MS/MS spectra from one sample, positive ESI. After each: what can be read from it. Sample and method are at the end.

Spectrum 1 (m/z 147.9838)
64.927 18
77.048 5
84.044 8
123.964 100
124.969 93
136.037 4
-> Reads as inorganic or metal-containing ion. Estimated probability 0.80. Retention 99 s. Collision energy 30.

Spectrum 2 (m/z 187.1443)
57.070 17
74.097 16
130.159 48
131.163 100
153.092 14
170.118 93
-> Tentative composition C9H19N2O2+. The spectrum may be mixed. Retention 100 s. Collision energy 30.

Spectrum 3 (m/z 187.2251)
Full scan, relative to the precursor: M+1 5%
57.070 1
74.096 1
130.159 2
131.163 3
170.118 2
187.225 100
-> Ion formula C12H28N+; adduct and structure open. The selected precursor is its M+1 isotope peak. Retention 100 s. Collision energy 30.

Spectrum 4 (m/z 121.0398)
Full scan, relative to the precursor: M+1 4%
66.034 3 C4H4N+ (loss of C2HNO)
93.045 46 C5H5N2+ (loss of CO)
105.070 1
121.040 100 precursor
-> Ion C6H5N2O+, likely [M+H]+ of C6H4N2O; structure open. Estimated probability 0.85. Retention 101 s. Collision energy 30.

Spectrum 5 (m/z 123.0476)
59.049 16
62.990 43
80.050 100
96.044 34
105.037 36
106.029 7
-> Losses from the precursor: H2O to 105.037. Low-mass fragments fit 59.049 C3H7O+. Formula: undetermined. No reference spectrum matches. The spectrum may be mixed. Retention 101 s. Collision energy 30.

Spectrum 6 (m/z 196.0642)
81.070 11 C6H9+ (loss of H5NO4S)
84.045 18 C4H6NO+ (loss of C2H8O3S)
95.086 15
196.065 100 precursor
-> Likely MES, O=S(=O)(O)CCN1CCOCC1 (C6H13NO4S, [M+H]+). A better scan would help confirm this. Estimated probability 0.88. The spectrum may be mixed. Retention 102 s. Collision energy 30.
Ranked candidates for C6H13NO4S [M+H]+: MES, O=S(=O)(O)CCN1CCOCC1: 0.88; none of these: 0.12

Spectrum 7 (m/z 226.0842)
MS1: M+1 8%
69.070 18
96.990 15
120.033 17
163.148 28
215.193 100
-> Ion formula C9H17KNO3+; adduct and structure open. This ion alone may not settle the call. Retention 102 s. Collision energy 30.

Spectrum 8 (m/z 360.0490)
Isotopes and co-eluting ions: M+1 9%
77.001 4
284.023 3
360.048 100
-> Tentative composition C15H15KNO7+. This ion alone may not settle the call. Retention 102 s. Collision energy 30.

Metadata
Species: Arabidopsis thaliana
Instrument: Thermo Q Exactive HF hybrid Orbitrap
Material: plant tissue
Method: HILIC amide, positive mode
Study: Arabidopsis Nit1 knockout metabolomics
